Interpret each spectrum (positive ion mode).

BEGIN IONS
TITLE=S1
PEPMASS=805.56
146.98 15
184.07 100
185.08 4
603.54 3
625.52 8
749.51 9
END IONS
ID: Best ion formula, uncertain: C44H80NNaO8P+. What was isolated is the M+1 isotope of that ion. Confidence 0.64. Retention time: 8.8 min.

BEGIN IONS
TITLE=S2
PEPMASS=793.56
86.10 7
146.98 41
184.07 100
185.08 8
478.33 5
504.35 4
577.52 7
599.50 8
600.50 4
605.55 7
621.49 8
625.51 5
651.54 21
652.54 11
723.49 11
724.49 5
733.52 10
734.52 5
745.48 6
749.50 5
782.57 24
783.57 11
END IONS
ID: Best ion formula, uncertain: C45H79NO8P+. What was isolated is the M+1 isotope of that ion. Confidence 0.70. Retention time: 8.9 min.

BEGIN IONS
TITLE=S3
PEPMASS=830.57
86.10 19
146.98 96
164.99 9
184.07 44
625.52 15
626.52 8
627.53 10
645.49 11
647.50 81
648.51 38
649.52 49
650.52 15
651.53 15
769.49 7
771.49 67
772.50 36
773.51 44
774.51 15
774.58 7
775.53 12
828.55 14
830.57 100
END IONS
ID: Probably PC 38:5, C46H82NO8P, as [M+Na]+. A better scan would help confirm this. Confidence 0.72. Retention time: 9.1 min.

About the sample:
Organism or sample type: Mus musculus
Mass spectrometer: impact
Preparation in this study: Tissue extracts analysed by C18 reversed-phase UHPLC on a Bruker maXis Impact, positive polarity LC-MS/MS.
Sample metadata: method: C18 RP-UHPLC positive maXis Impact; treatment: GBS colonization; material: cervix
